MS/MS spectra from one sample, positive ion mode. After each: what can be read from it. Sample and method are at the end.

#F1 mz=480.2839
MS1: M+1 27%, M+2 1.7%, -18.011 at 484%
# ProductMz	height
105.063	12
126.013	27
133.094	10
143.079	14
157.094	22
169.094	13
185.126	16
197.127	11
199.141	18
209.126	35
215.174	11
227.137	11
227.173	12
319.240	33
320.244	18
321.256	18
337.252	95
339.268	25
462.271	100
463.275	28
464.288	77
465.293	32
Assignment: Precursor loses H2O to 462.271, C2H8NO4P to 339.268. No formula scored well. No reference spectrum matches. RT 1.7 min. CE 15.

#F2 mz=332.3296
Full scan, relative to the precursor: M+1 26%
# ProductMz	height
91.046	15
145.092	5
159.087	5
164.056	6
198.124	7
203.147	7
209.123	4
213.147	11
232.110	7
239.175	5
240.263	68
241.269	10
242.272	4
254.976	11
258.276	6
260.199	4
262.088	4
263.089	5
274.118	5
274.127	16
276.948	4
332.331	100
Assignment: Best ion formula, uncertain: C23H42N+. Much of the strong signal is not assigned to this ion. RT 1.6 min. CE 15.

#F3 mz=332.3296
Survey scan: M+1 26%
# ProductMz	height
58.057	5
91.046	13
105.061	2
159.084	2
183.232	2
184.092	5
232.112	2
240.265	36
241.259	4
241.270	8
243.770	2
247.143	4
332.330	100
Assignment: Best ion formula, uncertain: C23H42N+. RT 1.6 min. CE 15.

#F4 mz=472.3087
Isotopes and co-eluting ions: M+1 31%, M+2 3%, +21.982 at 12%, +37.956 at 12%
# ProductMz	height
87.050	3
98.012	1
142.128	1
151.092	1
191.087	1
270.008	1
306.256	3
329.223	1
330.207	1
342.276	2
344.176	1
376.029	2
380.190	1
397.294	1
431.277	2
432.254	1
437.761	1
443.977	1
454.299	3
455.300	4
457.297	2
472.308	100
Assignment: Precursor loses H2O to 454.299. No formula scored well. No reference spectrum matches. RT 1.7 min. CE 15.

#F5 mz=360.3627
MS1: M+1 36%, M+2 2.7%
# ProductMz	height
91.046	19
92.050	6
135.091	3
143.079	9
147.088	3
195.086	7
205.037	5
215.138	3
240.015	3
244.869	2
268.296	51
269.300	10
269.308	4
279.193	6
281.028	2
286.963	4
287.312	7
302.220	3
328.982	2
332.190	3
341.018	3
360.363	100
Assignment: Tentatively Cetalkonium, CCCCCCCCCCCCCCCC[N+](C)(C)Cc1ccccc1 or a related isomer (C25H46N, [M]+). RT 1.6 min. CE 15.

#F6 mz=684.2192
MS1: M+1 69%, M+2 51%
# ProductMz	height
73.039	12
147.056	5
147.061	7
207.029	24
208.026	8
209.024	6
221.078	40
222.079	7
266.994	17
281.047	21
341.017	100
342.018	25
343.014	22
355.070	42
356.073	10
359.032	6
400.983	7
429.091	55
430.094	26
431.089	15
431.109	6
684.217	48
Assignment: Reads as siloxane background ion. (p = 0.95). RT 1.5 min. CE 15.

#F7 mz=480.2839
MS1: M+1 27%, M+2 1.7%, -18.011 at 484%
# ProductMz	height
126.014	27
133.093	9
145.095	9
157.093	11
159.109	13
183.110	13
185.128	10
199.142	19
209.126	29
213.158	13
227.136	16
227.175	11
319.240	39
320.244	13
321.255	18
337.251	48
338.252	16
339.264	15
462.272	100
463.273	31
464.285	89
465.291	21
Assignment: Precursor loses H2O to 462.272, C2H8NO4P to 339.264. No formula scored well. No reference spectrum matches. RT 1.7 min. CE 15.

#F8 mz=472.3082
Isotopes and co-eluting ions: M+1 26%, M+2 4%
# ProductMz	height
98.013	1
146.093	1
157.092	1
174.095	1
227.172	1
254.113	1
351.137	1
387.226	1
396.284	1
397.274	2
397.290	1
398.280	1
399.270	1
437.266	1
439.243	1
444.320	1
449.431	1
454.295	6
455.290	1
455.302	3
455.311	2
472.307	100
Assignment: Precursor loses H2O to 454.295, C2H5NO2 to 397.274. No formula scored well. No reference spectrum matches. RT 1.7 min. CE 15.

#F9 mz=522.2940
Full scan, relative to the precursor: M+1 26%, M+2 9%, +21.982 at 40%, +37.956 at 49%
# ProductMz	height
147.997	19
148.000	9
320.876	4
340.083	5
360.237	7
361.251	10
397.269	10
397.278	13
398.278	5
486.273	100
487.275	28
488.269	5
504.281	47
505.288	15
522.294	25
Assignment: Precursor loses H2O to 504.281, 2 H2O to 486.273. Tentative formulas, best first: C30H40N3O5+ 0.29. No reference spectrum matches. RT 1.7 min. CE 15.

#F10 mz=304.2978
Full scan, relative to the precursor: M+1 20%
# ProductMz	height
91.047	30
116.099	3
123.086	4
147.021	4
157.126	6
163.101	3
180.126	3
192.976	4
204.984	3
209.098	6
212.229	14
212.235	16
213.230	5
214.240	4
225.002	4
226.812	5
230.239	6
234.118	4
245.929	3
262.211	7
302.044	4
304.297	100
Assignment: The ion is C21H38N+. A better scan would help confirm this. RT 1.5 min. CE 15.

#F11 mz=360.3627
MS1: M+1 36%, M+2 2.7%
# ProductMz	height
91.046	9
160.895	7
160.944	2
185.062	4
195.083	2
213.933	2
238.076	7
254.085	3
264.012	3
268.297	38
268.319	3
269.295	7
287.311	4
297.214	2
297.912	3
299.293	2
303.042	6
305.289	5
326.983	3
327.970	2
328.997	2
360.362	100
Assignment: Tentatively Cetalkonium, CCCCCCCCCCCCCCCC[N+](C)(C)Cc1ccccc1 or a related isomer (C25H46N, [M]+). RT 1.5 min. CE 15.

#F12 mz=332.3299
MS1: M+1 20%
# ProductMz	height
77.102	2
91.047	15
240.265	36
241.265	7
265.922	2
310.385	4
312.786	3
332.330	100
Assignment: Best ion formula, uncertain: C23H42N+. A better scan would help confirm this. RT 1.6 min. CE 15.

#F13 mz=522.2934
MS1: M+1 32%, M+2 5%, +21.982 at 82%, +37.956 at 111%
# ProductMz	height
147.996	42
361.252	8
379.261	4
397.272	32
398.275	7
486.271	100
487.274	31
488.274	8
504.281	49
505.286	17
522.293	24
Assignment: Precursor loses H2O to 504.281, 2 H2O to 486.271. No formula scored well. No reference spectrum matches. RT 1.6 min. CE 15.

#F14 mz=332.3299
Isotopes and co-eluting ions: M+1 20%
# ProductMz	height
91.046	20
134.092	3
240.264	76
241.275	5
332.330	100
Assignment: Best ion formula, uncertain: C23H42N+. A better scan would help confirm this. RT 1.6 min. CE 15.

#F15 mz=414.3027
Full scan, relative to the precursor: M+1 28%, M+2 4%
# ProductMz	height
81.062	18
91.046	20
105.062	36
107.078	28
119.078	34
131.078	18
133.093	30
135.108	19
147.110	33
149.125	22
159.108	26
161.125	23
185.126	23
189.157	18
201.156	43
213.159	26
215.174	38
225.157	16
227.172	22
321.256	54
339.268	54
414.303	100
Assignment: Precursor loses C2H5NO2 to 339.268. No formula scored well. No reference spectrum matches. RT 1.7 min. CE 15.

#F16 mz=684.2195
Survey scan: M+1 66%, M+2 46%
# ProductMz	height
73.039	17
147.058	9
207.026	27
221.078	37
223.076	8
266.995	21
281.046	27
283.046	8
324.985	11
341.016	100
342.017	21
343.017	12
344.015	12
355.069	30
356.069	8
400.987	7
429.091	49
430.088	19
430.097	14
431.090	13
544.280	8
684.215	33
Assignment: Reads as siloxane background ion. A better scan would help confirm this. (p = 0.93). RT 1.6 min. CE 15.

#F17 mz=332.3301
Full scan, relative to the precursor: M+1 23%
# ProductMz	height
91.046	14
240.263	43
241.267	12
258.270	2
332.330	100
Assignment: Best ion formula, uncertain: C23H42N+. A better scan would help confirm this. RT 1.5 min. CE 15.

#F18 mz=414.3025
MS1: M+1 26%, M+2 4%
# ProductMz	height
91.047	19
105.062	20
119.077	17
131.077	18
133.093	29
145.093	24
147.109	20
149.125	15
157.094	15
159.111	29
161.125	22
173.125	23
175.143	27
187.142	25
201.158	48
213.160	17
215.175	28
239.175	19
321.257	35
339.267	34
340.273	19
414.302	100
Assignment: Best ion formula, uncertain: C26H40NO3+. This spectrum alone may not be enough to confirm it. Much of the strong signal is not assigned to this ion. RT 1.7 min. CE 15.

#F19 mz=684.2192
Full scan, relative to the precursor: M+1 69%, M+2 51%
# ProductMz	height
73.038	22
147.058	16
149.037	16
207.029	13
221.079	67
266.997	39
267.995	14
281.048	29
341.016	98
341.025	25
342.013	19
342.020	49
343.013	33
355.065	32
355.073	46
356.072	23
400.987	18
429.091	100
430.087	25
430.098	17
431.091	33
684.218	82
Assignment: Tentative formulas, best first: C35H39ClNO11+ 0.08. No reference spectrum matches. RT 1.6 min. CE 15.

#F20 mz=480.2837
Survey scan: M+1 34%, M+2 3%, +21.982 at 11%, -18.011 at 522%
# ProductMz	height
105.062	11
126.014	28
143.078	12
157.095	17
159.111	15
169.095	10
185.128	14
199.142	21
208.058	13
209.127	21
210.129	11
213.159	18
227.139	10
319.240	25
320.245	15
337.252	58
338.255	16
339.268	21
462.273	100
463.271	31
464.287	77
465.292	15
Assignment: Precursor loses H2O to 462.273, C2H8NO4P to 339.268. Tentative formulas, best first: C25H42N3O4S+ 0.08. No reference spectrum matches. RT 1.7 min. CE 15.

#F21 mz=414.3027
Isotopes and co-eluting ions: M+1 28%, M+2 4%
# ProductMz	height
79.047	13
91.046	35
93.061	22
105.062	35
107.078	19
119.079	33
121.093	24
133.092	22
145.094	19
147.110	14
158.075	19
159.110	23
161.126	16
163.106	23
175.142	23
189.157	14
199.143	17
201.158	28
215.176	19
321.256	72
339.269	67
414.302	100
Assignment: Best ion formula, uncertain: C26H40NO3+. Another ion of the same compound would help confirm this. Much of the strong signal is not assigned to this ion. RT 1.7 min. CE 15.

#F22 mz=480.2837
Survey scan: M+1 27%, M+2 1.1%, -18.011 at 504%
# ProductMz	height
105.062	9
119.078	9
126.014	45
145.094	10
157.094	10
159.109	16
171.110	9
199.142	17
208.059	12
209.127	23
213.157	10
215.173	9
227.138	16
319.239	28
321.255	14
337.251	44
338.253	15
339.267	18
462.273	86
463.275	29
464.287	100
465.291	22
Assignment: Precursor loses H2O to 462.273, C2H8NO4P to 339.267. No formula scored well. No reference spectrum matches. RT 1.7 min. CE 15.

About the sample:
MS platform: Waters SYNAPT G2-S
